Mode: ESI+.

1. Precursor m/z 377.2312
59.0607 / 30
81.0699 / 30 C6H9+
95.0492 / 74 C6H7O+
95.0856 / 33 C7H11+
107.0856 / 28 C8H11+
109.1012 / 18 C8H13+
119.0856 / 16 C9H11+
123.0441 / 98 C7H7O2+
125.0598 / 17 C7H9O2+
133.1013 / 15
155.0704 / 45 C8H11O3+
187.1483 / 16 C14H19+
189.1639 / 21 C14H21+
201.0912 / 25 C13H13O2+
205.1588 / 38 C14H21O+
211.1118 / 18
223.1692 / 55 C14H23O2+
233.1170 / 16 C14H17O3+
235.1332 / 16 C14H19O3+
281.1900 / 22 C20H25O+ (C2H8O4 lost)
299.2005 / 22 C20H27O2+ (C2H6O3 lost)
309.1848 / 43 C21H25O2+ (CH8O3 lost)
327.1955 / 42 C21H27O3+ (CH6O2 lost)
336.1570 / 37
341.2111 / 24 C22H29O3+ (2 H2O lost)
345.2060 / 25 C21H29O4+ (CH4O lost)
359.2213 / 51 C22H31O4+ (H2O lost)
377.2325 / 100 C22H33O5+ precursor
Call: Likely formula C22H32O5 ([M+H]+, ion C22H33O5+). Likely class: Prenol lipids. RT 5.6 min.

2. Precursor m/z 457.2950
69.0700 / 36 C5H9+
71.0492 / 47 C4H7O+
71.0856 / 47 C5H11+
81.0700 / 72 C6H9+
93.0700 / 36 C7H9+
95.0856 / 53 C7H11+
107.0856 / 58 C8H11+
109.1012 / 42 C8H13+
119.0856 / 97 C9H11+
121.1012 / 46
123.1169 / 44 C9H15+
135.1170 / 35 C10H15+
137.1325 / 58 C10H17+
152.0342 / 49
159.1171 / 33 C12H15+
161.1326 / 33 C12H17+
170.0447 / 42
173.1325 / 59 C13H17+
188.0554 / 93
189.0911 / 52 C12H13O2+
229.1951 / 75 C17H25+
243.1380 / 78 C16H19O2+
259.1327 / 40 C16H19O3+
313.2159 / 42 C21H29O2+
380.2221 / 48
398.2326 / 92
439.2830 / 62 C28H39O4+ (H2O lost)
457.2950 / 100 C28H41O5+ precursor
Call: Ion formula probably C28H41O5+. RT 5.8 min.

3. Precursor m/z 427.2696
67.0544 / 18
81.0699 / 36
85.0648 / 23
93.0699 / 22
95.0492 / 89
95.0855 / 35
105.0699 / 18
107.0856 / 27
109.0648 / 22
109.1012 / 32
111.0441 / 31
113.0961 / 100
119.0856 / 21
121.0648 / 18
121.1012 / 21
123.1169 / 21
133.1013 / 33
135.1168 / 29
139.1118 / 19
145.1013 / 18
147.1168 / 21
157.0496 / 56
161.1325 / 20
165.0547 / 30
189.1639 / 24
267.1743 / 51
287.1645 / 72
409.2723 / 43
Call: Formula candidates: C23H39O7+ 0.37. By mass alone: 161.1325 C12H17+, 157.0496 C7H9O4+, 145.1013 C11H13+, 139.1118 C9H15O+, 135.1168 C10H15+, 123.1169 C9H15+, 121.0648 C8H9O+, 119.0856 C9H11+, 113.0961 C7H13O+, 111.0441 C6H7O2+, 109.1012 C8H13+, 109.0648 C7H9O+, 107.0856 C8H11+, 105.0699 C8H9+, 95.0855 C7H11+, 95.0492 C6H7O+, 93.0699 C7H9+, 85.0648 C5H9O+, 81.0699 C6H9+, 67.0544 C5H7+. RT 5.7 min.

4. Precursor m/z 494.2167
107.0855 / 7 C8H11+
120.0809 / 24 C8H10N+
130.0652 / 22 C9H8N+
135.1168 / 7 C10H15+
149.1326 / 7 C11H17+
172.0757 / 7 C11H10NO+
177.9992 / 15 C4H4NO7+
189.1275 / 7 C13H17O+
200.0706 / 7 C12H10NO2+
216.0656 / 9 C12H10NO3+
217.1221 / 8 C14H17O2+
218.0812 / 9 C12H12NO3+
233.1174 / 35 C14H17O3+
246.0761 / 44 C13H12NO4+
262.0711 / 8 C13H12NO5+
275.0157 / 9
288.1598 / 16 C17H22NO3+
327.1095 / 10 C18H17NO5+•
344.1312 / 12
346.1448 / 8 C22H20NO3+
392.1498 / 50 C23H22NO5+
393.1534 / 10
433.2122 / 7
434.1961 / 100 C26H28NO5+ (C2H4O2 lost)
435.1995 / 15
465.1512 / 14
466.1535 / 9
494.2195 / 17 C28H32NO7+ precursor
Call: Ion formula probably C28H32NO7+. RT 5.8 min.

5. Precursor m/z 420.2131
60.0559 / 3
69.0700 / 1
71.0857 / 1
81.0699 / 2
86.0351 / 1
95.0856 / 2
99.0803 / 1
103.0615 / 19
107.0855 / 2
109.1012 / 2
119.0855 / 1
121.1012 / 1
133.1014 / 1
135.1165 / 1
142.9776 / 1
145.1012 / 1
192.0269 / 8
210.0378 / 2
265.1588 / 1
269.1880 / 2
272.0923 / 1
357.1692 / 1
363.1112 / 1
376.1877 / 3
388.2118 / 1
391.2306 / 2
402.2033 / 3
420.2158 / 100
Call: Ion formula probably C24H31NNaO4+. This scan alone may not settle the call. RT 5.7 min.

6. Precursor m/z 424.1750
69.0700 / 2 C5H9+
81.0699 / 6 C6H9+
93.0700 / 3 C7H9+
95.0855 / 4 C7H11+
105.0699 / 2
107.0856 / 4 C8H11+
109.1013 / 3 C8H13+
119.0855 / 2
120.0446 / 2 C7H6NO+
121.1013 / 3
123.1169 / 2 C9H15+
133.1012 / 2
135.1168 / 3 C10H15+
136.0394 / 30 C7H6NO2+
145.1012 / 3 C11H13+
147.1168 / 3
149.1326 / 4 C11H17+
159.1170 / 3 C12H15+
173.0963 / 2 C12H13O+
173.1326 / 2 C13H17+
188.0343 / 49 C10H6NO3+
189.0375 / 3
190.0498 / 2 C10H8NO3+
206.0449 / 55 C10H8NO4+
207.0481 / 3
219.1379 / 7 C14H19O2+
234.0397 / 3 C11H8NO5+
424.1753 / 100 C24H26NO6+ precursor
Call: Likely formula C24H25NO6 ([M+H]+, ion C24H26NO6+). RT 5.8 min.

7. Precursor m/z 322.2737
62.0603 / 100 C2H8NO+
67.0544 / 6 C5H7+
79.0542 / 3
81.0700 / 10 C6H9+
93.0700 / 5 C7H9+
95.0855 / 9 C7H11+
107.0856 / 5 C8H11+
109.1012 / 5 C8H13+
121.1012 / 5
123.1170 / 2
131.0856 / 2
133.1014 / 2
135.1169 / 4 C10H15+
145.1012 / 2
147.1168 / 2
149.1326 / 11 C11H17+
159.1167 / 2
163.1483 / 3
172.1331 / 2
173.1326 / 2
177.1637 / 4
243.2108 / 6 C18H27+ (C2H9NO2 lost)
261.2215 / 8 C18H29O+ (C2H7NO lost)
304.1519 / 4
304.2639 / 3
305.2465 / 2
320.1573 / 2
322.2739 / 27 C20H36NO2+ precursor
Call: A weak lead: NAE 18:3, C20H35NO2, [M+H]+. RT 5.7 min.

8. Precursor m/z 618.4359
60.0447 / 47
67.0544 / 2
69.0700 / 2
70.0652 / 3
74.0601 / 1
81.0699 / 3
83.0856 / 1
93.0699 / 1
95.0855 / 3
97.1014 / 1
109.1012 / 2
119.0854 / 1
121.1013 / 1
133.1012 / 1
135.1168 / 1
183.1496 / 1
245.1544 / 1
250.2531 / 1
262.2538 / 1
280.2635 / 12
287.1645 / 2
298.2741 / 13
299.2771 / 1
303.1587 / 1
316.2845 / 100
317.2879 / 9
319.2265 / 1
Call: Formula candidates: C36H60NO7+ 0.84. If C36H60NO7+: main product ions: 316.2845 C18H38NO3+, 298.2741 C18H36NO2+, 280.2635 C18H34NO+. RT 5.7 min.

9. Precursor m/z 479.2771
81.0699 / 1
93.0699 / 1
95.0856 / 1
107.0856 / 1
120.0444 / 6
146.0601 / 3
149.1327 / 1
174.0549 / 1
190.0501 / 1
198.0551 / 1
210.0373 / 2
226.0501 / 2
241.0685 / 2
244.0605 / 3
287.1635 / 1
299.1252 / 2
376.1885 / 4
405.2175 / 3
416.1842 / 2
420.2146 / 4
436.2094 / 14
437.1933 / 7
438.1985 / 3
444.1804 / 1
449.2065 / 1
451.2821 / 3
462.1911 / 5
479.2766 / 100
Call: Ion formula C28H40NaO5+; adduct and structure open. This ion alone may not settle the call. RT 5.8 min.

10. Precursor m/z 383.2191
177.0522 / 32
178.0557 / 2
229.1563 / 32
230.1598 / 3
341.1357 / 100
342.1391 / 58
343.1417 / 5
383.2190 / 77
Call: Likely formula C22H32O4 ([M+Na]+, ion C22H32NaO4+). Much of the strong signal is not assigned to this ion. RT 5.7 min.

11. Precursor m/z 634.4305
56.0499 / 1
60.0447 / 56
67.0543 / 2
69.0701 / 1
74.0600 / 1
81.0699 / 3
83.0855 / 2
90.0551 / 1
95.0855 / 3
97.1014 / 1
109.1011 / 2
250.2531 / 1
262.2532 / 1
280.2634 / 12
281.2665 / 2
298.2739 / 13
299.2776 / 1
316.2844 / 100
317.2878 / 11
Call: Formula candidates: C36H60NO8+ 0.68. If C36H60NO8+: fragment formulas: 316.2844 C18H38NO3+, 298.2739 C18H36NO2+, 280.2634 C18H34NO+, 60.0447 C2H6NO+. RT 5.6 min.

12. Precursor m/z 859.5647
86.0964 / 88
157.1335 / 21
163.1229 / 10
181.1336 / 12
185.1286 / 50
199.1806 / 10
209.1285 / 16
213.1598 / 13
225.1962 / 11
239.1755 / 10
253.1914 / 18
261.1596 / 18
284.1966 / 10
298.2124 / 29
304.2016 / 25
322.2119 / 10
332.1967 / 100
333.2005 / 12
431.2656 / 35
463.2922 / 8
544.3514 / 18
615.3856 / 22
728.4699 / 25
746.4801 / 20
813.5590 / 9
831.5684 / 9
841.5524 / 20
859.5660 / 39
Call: By mass alone: 163.1229 C10H15N2+, 157.1335 C8H17N2O+, 86.0964 C5H12N+. RT 5.7 min.

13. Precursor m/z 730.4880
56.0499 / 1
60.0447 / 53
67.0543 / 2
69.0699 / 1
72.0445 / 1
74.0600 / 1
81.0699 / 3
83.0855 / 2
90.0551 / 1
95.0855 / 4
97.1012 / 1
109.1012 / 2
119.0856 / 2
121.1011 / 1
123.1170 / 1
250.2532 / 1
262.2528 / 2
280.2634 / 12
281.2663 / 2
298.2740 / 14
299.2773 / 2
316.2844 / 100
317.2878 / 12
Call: Formula candidates: C42H68NO9+ 0.54. If right, neutral C42H67NO9, [M+H]+. If C42H68NO9+: fragment formulas: 316.2844 C18H38NO3+, 298.2740 C18H36NO2+, 280.2634 C18H34NO+, 60.0447 C2H6NO+. RT 5.8 min.

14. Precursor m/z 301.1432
67.0544 / 8 C5H7+
79.0543 / 17 C6H7+
81.0699 / 9 C6H9+
91.0542 / 6 C7H7+
93.0700 / 8 C7H9+
95.0492 / 8 C6H7O+
105.0700 / 7 C8H9+
133.1013 / 7
135.1169 / 6 C10H15+
153.0182 / 11 C7H5O4+
163.0390 / 6 C9H7O3+
171.0289 / 12
177.0912 / 9 C11H13O2+
178.0989 / 8
179.0340 / 78 C9H7O4+
197.0446 / 70
201.1275 / 7 C14H17O+
205.0498 / 7 C11H9O4+ (C7H12 lost)
219.0654 / 10 C12H11O4+ (C6H10 lost)
229.0861 / 9 C14H13O3+ (C4H8O lost)
229.1588 / 11 C16H21O+ (C2O3 lost)
245.0809 / 18 C14H13O4+ (C4H8 lost)
246.0887 / 100 C14H14O4+•
247.0938 / 7
257.1537 / 40 C17H21O2+ (CO2 lost)
264.0993 / 8
283.1329 / 7 C18H19O3+ (H2O lost)
301.1434 / 80 C18H21O4+ precursor
Call: Ion formula probably C18H21O4+. RT 5.6 min.

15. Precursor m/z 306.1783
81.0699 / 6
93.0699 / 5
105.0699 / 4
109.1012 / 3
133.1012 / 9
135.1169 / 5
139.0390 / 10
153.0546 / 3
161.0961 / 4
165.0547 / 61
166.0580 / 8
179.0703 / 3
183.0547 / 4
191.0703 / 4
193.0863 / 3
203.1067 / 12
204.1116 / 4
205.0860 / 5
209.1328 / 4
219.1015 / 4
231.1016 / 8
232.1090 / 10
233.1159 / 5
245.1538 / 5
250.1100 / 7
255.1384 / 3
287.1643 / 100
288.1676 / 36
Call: By mass alone: 139.0390 C7H7O3+, 93.0699 C7H9+, 81.0699 C6H9+. RT 5.7 min.

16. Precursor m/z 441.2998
81.0700 / 44 C6H9+
93.0699 / 18 C7H9+
95.0856 / 37 C7H11+
99.0805 / 34 C6H11O+
105.0699 / 19 C8H9+
107.0856 / 33 C8H11+
109.1013 / 65 C8H13+
121.1012 / 21
137.0962 / 21 C9H13O+
145.1012 / 18 C11H13+
147.1169 / 35
149.1325 / 30 C11H17+
155.1066 / 31 C9H15O2+
173.0963 / 20 C12H13O+
175.1119 / 51 C12H15O+
194.0450 / 17
213.1275 / 43 C15H17O+
215.1431 / 18 C15H19O+
231.1381 / 28 C15H19O2+
252.0868 / 33
267.1746 / 30 C19H23O+
268.1819 / 26 C19H24O+•
269.1900 / 48 C19H25O+
277.1072 / 24
405.2797 / 50 C28H37O2+ (2 H2O lost)
423.2915 / 100
424.2950 / 20
441.3020 / 70 C28H41O4+ precursor
Call: Ion formula C28H41O4+; adduct and structure open. Likely class: Steroids and steroid derivatives. RT 5.7 min.

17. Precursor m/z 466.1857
105.0699 / 5 C8H9+
120.0444 / 37 C7H6NO+
133.1013 / 5
145.1012 / 4
147.1168 / 9
171.1170 / 4
172.0393 / 81 C10H6NO2+
173.0428 / 5
175.0754 / 60 C11H11O2+
176.0787 / 4
189.1275 / 11 C13H17O+
190.0499 / 100 C10H8NO3+
191.0535 / 6
199.1120 / 6 C14H15O+
200.0344 / 4 C11H6NO3+
214.0499 / 4 C12H8NO3+
217.1223 / 20 C14H17O2+
218.0448 / 44 C11H8NO4+
233.1172 / 36 C14H17O3+
234.0398 / 7 C11H8NO5+
248.0556 / 5 C12H10NO5+
258.0396 / 5 C13H8NO5+
364.1178 / 26 C21H18NO5+
388.1545 / 4
406.1647 / 94 C24H24NO5+ (C2H4O2 lost)
407.1679 / 15
444.1693 / 4
466.1854 / 26 C26H28NO7+ precursor
Call: Likely formula C26H27NO7 ([M+H]+, ion C26H28NO7+). RT 5.8 min.

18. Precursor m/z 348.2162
81.0699 / 7 C6H9+
93.0699 / 4 C7H9+
95.0492 / 5 C6H7O+
95.0856 / 5 C7H11+
107.0856 / 6 C8H11+
109.1012 / 12 C8H13+
119.0856 / 4
121.1013 / 5
123.0441 / 6 C7H7O2+
133.1013 / 4
135.1169 / 4
141.0547 / 5 C7H9O3+
145.1012 / 4
147.1169 / 4
163.1118 / 4 C11H15O+
181.0496 / 6 C9H9O4+
189.1638 / 6 C14H21+
221.1170 / 5 C13H17O3+
248.1044 / 9
287.1644 / 5 C18H23O3+ (C2H7NO lost)
288.1675 / 3
303.1590 / 100 C18H23O4+ (C2H7N lost)
304.1623 / 12
313.2159 / 4
329.1745 / 4
329.2115 / 7
330.1736 / 8
331.2264 / 6
Call: Ion formula probably C20H30NO4+. RT 5.7 min.

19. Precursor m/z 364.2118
67.0543 / 2
69.0700 / 3
81.0700 / 6 C6H9+
93.0699 / 2
95.0492 / 5 C6H7O+
95.0856 / 5 C7H11+
107.0857 / 3
109.1013 / 6 C8H13+
119.0856 / 3
121.1012 / 3
123.0441 / 6 C7H7O2+
133.1013 / 2
135.1168 / 2
145.1013 / 2
147.1170 / 3
155.0704 / 3
175.0755 / 6 C11H11O2+
179.0337 / 2
187.1484 / 3
189.1644 / 3
197.0447 / 4
198.1129 / 3
246.0887 / 4
257.1535 / 4 C17H21O2+
301.1433 / 16 C18H21O4+ (C2H9NO lost)
319.1540 / 100 C18H23O5+ (C2H7N lost)
320.1572 / 12
329.2114 / 3
Call: Ion formula probably C20H30NO5+. RT 5.8 min.

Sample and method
Source: Alternaria
Instrument: Q Exactive
Material: fungal culture extract
Time: 3 weeks
Extract: ethyl acetate
Method: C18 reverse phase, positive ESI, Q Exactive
Data set: Chemical and Genetic Fungal Diversity
